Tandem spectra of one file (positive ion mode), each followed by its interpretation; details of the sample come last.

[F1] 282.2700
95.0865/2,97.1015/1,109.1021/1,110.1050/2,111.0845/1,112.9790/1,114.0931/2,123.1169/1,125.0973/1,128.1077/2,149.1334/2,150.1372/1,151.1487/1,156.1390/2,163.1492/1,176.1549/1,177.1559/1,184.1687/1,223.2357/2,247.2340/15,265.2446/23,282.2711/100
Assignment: Formula: undetermined. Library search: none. Retention time: 12.4 min.

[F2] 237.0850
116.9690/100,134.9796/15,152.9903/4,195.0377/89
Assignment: Likely calcium adduct ion: CaC8H21O3S+. Retention time: 12.7 min.

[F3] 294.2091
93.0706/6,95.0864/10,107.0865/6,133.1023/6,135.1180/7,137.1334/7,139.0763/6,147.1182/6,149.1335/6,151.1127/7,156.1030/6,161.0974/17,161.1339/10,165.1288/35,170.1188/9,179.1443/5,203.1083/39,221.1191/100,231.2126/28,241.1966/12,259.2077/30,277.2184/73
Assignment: Likely formula C17H24O3 ([M+NH4]+, ion C17H28NO3+). Retention time: 12.9 min.

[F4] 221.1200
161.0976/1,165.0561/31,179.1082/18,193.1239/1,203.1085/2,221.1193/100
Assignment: Likely formula C13H16O3 ([M+H]+, ion C13H17O3+). Retention time: 12.9 min.
Peak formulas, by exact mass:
  221.1193 C13H17O3+ precursor
  203.1085 C13H15O2+ loss of H2O
  193.1239 C12H17O2+ loss of CO
  179.1082 C11H15O2+ loss of C2H2O
  165.0561 C9H9O3+ loss of C4H8

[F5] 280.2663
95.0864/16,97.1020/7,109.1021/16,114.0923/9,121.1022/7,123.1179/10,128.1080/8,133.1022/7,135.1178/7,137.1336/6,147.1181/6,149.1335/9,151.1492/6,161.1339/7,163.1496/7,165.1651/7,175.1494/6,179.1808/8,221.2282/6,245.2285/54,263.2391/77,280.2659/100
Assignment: Probably FA 18:2 amide, C18H33NO, as [M+H]+. Retention time: 13.1 min.
Peak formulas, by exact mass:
  280.2659 C18H34NO+ precursor
  263.2391 C18H31O+ loss of NH3
  245.2285 C18H29+ loss of H2O + NH3
  221.2282 C16H29+ loss of C2H5NO
  179.1808 C13H23+ loss of C5H11NO
  165.1651 C12H21+ loss of C6H13NO
  163.1496 C12H19+ loss of C6H15NO
  151.1492 C11H19+ loss of C7H15NO
  149.1335 C11H17+ loss of C7H17NO
  147.1181 C11H15+ loss of C7H19NO
  137.1336 C10H17+ loss of C8H17NO
  135.1178 C10H15+ loss of C8H19NO
  133.1022 C10H13+ loss of C8H21NO
  128.1080 C7H14NO+ loss of C11H20
  123.1179 C9H15+ loss of C9H19NO
  121.1022 C9H13+ loss of C9H21NO
  114.0923 C6H12NO+ loss of C12H22
  109.1021 C8H13+ loss of C10H21NO
  97.1020 C7H13+ loss of C11H21NO
  95.0864 C7H11+ loss of C11H23NO

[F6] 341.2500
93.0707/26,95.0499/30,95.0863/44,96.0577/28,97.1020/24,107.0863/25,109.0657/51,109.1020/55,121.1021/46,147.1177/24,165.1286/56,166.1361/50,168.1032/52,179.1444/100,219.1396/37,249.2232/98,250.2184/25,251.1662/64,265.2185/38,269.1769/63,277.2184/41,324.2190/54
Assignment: By mass alone: 165.1286 C11H17O+, 147.1177 C11H15+, 121.1021 C9H13+, 109.1020 C8H13+, 109.0657 C7H9O+, 107.0863 C8H11+, 97.1020 C7H13+, 95.0863 C7H11+, 95.0499 C6H7O+, 93.0707 C7H9+. Formula: undetermined. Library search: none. Retention time: 13.3 min.

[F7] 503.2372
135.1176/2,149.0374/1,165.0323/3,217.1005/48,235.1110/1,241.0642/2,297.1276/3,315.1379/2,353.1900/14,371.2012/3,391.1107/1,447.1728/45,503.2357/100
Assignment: Mass differences fit C4H8 to 447.1728. Tentative formulas, best first: C24H41O7P2+ (score 0.80, explains 98%). Top candidate: [M+H]+ of C24H40O7P2. If C24H41O7P2+: peaks explained: 447.1728 C20H33O7P2+, 353.1900 C19H30O4P+, 297.1276 C15H22O4P+, 217.1005 C10H18O3P+, 165.0323 C5H10O4P+. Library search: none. Retention time: 13.4 min.

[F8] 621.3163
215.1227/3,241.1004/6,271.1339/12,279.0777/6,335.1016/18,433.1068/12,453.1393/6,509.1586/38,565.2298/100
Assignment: Composition C33H51O7P2+; not identified further. This scan alone may not settle the call. Some main peaks are unassigned, so the spectrum may be mixed. Retention time: 13.4 min.

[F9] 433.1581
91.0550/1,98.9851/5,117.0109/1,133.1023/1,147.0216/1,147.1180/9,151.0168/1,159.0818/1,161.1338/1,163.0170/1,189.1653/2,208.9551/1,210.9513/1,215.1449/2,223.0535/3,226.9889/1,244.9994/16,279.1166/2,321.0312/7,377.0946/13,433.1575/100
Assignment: Mass differences fit C4H8 to 377.0946. By mass alone: 161.1338 C12H17+, 147.1180 C11H15+. Tentative formulas, best first: C19H31O7P2+ (score 0.34, explains 94%). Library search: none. Retention time: 13.5 min.

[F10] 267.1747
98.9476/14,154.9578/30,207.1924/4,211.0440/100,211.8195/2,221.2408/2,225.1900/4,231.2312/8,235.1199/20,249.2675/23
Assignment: Tentative composition C12H28O4P+. This scan alone may not settle the call. Some main peaks are unassigned, so the spectrum may be mixed. Retention time: 13.7 min.

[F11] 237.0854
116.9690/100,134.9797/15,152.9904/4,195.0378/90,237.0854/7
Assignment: Likely calcium adduct ion: CaC8H21O3S+. Retention time: 13.8 min.

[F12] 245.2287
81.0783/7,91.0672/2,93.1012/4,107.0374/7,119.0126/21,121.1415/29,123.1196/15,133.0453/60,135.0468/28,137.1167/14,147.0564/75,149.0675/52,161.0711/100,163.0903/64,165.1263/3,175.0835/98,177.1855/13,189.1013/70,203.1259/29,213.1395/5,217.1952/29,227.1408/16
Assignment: Tentative composition C18H29+. This scan alone may not settle the call. Some main peaks are unassigned, so the spectrum may be mixed. Retention time: 13.9 min.

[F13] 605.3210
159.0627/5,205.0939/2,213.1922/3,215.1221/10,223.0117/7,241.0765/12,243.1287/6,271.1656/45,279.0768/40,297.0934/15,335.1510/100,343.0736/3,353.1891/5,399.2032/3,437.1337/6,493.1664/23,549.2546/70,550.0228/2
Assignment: Composition C33H51O6P2+; not identified further. This scan alone may not settle the call. Retention time: 13.9 min.

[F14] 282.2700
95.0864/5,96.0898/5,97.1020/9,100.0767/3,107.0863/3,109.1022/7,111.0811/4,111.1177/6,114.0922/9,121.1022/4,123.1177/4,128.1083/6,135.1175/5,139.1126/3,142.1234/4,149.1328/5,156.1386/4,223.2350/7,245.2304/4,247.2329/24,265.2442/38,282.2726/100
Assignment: Mass differences fit NH3 to 265.2442, H2O + NH3 to 247.2329. Formula: undetermined. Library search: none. Retention time: 14.1 min.

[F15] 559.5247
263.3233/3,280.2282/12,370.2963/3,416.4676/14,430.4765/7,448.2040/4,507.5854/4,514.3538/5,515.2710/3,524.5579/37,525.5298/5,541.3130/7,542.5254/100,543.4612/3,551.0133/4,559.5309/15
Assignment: Tentative composition C36H67N2O2+. This scan alone may not settle the call. Some main peaks are unassigned, so the spectrum may be mixed. Retention time: 14.1 min.

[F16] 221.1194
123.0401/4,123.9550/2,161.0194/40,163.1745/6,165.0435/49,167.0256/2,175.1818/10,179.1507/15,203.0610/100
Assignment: Tentative composition C13H17O3+. May be an in-source fragment. Some main peaks are unassigned, so the spectrum may be mixed. Retention time: 14.1 min.

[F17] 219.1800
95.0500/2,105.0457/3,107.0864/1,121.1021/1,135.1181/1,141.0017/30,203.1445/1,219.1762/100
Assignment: Formula: undetermined. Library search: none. Retention time: 14.1 min.

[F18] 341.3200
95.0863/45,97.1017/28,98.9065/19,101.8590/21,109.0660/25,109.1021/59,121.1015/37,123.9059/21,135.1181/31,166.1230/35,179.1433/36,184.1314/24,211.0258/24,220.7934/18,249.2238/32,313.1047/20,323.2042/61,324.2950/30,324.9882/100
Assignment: By mass alone: 135.1181 C10H15+, 109.1021 C8H13+, 109.0660 C7H9O+, 97.1017 C7H13+, 95.0863 C7H11+. Formula: undetermined. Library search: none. Retention time: 14.3 min.

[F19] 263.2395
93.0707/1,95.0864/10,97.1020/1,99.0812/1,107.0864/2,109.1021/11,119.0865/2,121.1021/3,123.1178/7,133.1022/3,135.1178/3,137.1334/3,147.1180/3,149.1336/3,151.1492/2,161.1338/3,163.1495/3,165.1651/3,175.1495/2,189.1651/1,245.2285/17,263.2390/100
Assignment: Composition C18H31O+; not identified further. Retention time: 14.4 min.
Peak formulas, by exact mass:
  263.2390 C18H31O+ precursor
  245.2285 C18H29+ loss of H2O
  189.1651 C14H21+ loss of C4H10O
  175.1495 C13H19+ loss of C5H12O
  165.1651 C12H21+ loss of C6H10O
  163.1495 C12H19+ loss of C6H12O
  161.1338 C12H17+ loss of C6H14O
  151.1492 C11H19+ loss of C7H12O
  149.1336 C11H17+ loss of C7H14O
  147.1180 C11H15+ loss of C7H16O
  137.1334 C10H17+ loss of C8H14O
  135.1178 C10H15+ loss of C8H16O
  133.1022 C10H13+ loss of C8H18O
  123.1178 C9H15+ loss of C9H16O
  121.1021 C9H13+ loss of C9H18O
  119.0865 C9H11+ loss of C9H20O
  109.1021 C8H13+ loss of C10H18O
  107.0864 C8H11+ loss of C10H20O
  99.0812 C6H11O+ loss of C12H20
  97.1020 C7H13+ loss of C11H18O
  95.0864 C7H11+ loss of C11H20O
  93.0707 C7H9+ loss of C11H22O

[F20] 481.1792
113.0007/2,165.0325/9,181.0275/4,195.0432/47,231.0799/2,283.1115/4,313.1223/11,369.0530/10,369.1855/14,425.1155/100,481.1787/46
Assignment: Mass differences fit C4H8 to 425.1155. Tentative formulas, best first: C20H35O9P2+ (score 0.47, explains 100%); C25H31NaO6P+ (score 0.19, explains 100%). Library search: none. Retention time: 14.4 min.

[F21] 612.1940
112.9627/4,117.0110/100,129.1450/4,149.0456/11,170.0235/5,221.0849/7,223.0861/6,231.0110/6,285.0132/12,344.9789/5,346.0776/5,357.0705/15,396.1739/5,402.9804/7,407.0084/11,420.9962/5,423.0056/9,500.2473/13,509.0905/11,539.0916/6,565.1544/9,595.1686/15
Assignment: Mass differences fit NH3 to 595.1686. By mass alone: 149.0456 C5H9O5+. Formula: undetermined. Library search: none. Retention time: 14.4 min.

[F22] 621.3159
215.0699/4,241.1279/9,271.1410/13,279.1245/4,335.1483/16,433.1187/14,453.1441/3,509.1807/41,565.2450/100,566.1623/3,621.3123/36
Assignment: Composition C33H51O7P2+; not identified further. This scan alone may not settle the call. Retention time: 14.5 min.

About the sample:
Source: Mus musculus
Mass spectrometer: LTQ Orbitrap Velos
Preparation in this study: Lipid extraction from about 2x10^5 dendritic cells; LC-MS in positive ion mode on an LTQ Orbitrap Velos.
Sample: treatment: mock inoculum; material: dendritic cells; method: lipidomics, positive mode, LTQ Orbitrap Velos; time: 4 h
Study: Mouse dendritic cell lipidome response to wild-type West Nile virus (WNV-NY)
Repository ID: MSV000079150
